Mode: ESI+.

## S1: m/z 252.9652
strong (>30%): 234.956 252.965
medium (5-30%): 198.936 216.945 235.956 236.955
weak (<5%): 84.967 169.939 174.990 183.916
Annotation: Reads as inorganic or metal-containing ion. RT = 0.0 min

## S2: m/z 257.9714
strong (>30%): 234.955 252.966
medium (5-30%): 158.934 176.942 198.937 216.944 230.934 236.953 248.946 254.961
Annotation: Reads as inorganic or metal-containing ion. RT = 0.1 min

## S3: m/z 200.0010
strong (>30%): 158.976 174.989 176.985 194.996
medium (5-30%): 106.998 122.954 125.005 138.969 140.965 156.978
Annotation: Reads as inorganic or metal-containing ion. RT = 0.1 min

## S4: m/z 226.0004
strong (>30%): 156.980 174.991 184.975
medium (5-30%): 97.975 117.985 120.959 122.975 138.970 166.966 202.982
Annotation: Reads as inorganic or metal-containing ion. RT = 0.1 min

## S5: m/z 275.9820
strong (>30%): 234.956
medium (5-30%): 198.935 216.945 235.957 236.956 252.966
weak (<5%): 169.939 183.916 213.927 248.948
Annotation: Reads as inorganic or metal-containing ion. RT = 0.1 min

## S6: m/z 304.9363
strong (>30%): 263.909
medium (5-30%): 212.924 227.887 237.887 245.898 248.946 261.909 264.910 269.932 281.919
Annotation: Reads as inorganic or metal-containing ion. RT = 0.2 min

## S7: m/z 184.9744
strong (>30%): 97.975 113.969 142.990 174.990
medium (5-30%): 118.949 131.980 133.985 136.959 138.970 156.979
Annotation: Reads as inorganic or metal-containing ion. RT = 0.2 min

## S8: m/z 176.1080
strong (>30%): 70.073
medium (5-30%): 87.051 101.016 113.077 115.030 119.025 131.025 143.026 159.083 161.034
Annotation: Tentative composition C11H14NO+. This ion alone may not settle the call. Much of the strong signal is not assigned to this ion. RT = 0.3 min

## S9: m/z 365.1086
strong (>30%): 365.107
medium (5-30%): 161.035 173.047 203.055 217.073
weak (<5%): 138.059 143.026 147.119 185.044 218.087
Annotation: Tentative composition C12H22NaO11+. A better scan would help confirm this. RT = 0.3 min.
Fragment ions: 173.047 = C7H9O5+; 185.044 = C6H10NaO5+; 203.055 = C6H12NaO6+; 217.073 = C9H13O6+; 365.107 = C12H22NaO11+ precursor

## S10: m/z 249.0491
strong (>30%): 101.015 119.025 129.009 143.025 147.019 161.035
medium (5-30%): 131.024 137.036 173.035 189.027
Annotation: Probably not a sample metabolite as such: calcium adduct ion, CaC11H14N2Cl+. RT = 0.3 min

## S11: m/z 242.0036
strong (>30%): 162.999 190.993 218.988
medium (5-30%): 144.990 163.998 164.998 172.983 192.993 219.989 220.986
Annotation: Reads as inorganic or metal-containing ion. RT = 0.4 min

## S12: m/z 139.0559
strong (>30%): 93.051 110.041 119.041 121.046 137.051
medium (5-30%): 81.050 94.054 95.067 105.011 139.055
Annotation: Precursor loses H2O to 121.046, CH2O2 to 93.051. No formula scored well. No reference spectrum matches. RT = 0.4 min

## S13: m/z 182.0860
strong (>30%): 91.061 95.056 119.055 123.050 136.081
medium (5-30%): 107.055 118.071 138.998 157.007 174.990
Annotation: Precursor loses CH2O2 to 136.081, CH2O2 + H2O to 118.071. No formula scored well. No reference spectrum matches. RT = 0.4 min

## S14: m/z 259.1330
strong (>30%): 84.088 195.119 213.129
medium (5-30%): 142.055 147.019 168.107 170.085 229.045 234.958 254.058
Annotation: Precursor loses CH2O2 to 213.129. No formula scored well. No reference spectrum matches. RT = 0.5 min

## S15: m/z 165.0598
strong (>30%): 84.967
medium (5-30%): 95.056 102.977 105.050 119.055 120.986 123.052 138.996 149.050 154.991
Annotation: Reads as inorganic or metal-containing ion. A better scan would help confirm this. RT = 0.5 min

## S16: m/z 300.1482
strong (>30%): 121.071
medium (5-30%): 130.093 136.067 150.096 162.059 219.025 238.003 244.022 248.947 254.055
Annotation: Tentative composition C14H22NO6+. A better scan would help confirm this. RT = 0.6 min

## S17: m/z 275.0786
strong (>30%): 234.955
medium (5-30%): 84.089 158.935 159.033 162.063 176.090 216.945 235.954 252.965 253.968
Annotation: Composition C10H12N4NaO4+; not identified further. A better scan would help confirm this. Much of the strong signal is not assigned to this ion. RT = 0.8 min

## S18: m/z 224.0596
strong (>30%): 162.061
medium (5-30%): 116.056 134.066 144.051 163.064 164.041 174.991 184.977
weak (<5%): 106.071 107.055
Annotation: Tentative composition C7H14NO5S+. This ion alone may not settle the call. RT = 0.8 min.
Fragment ions: 162.061 = C6H12NO2S+

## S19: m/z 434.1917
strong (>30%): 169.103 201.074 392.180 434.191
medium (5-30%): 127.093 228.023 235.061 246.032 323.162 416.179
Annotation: Ion C17H32N5O4S2+, likely [M+H]+ of C17H31N5O4S2; structure open. A better scan would help confirm this. RT = 0.8 min.
Fragment ions: 169.103 = C13H13+; 201.074 = C13H13S+; 392.180 = C15H30N5O3S2+; 416.179 = C17H30N5O3S2+; 434.191 = C17H32N5O4S2+ precursor

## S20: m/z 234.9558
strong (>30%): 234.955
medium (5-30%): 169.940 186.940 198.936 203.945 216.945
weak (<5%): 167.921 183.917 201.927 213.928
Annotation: Reads as inorganic or metal-containing ion. RT = 0.9 min

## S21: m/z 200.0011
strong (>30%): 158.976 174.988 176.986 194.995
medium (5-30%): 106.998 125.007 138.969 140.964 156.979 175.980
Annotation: Reads as inorganic or metal-containing ion. RT = 1.0 min

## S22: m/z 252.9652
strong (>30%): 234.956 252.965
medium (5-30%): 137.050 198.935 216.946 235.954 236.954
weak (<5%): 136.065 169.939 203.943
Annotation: Reads as inorganic or metal-containing ion. RT = 1.0 min

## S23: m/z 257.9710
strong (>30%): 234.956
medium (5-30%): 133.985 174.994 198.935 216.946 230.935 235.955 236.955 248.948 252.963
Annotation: Reads as inorganic or metal-containing ion. RT = 1.0 min

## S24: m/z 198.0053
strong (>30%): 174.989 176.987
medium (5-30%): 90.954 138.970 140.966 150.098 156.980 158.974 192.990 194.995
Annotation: Reads as inorganic or metal-containing ion. RT = 1.1 min

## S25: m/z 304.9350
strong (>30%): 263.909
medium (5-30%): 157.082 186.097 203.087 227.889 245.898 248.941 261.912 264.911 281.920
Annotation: Reads as inorganic or metal-containing ion. RT = 1.1 min

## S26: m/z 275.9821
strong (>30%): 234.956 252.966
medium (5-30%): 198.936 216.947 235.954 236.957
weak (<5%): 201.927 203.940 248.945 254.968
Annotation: Reads as inorganic or metal-containing ion. RT = 1.1 min

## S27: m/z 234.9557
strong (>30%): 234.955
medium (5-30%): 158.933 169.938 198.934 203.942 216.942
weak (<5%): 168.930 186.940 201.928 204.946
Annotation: Reads as inorganic or metal-containing ion. RT = 1.3 min

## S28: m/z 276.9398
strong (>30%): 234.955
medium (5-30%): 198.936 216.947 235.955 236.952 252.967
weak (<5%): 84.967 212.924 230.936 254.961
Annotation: Reads as inorganic or metal-containing ion. RT = 1.3 min

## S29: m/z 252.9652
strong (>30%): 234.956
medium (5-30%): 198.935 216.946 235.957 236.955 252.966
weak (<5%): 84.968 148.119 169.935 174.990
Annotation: Reads as inorganic or metal-containing ion. RT = 1.5 min

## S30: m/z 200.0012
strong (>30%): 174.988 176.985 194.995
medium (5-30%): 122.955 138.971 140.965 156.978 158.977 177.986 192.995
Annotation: Reads as inorganic or metal-containing ion. RT = 1.6 min

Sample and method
Species: Mus musculus
Instrument: impact
Infection phase: pre
Extract: 50% methanol
Latitude and longitude as deposited: 32.84 N, 117.26 W
Treatment: Trypanosoma cruzi infection (CL+Luc)
Time: day 0 post-infection
Material: feces
Health: Chagas disease (infected)
Method: LC-MS C18 positive ESI, maXis Impact
Tags: Chagas, fecal, Trypanosoma cruzi
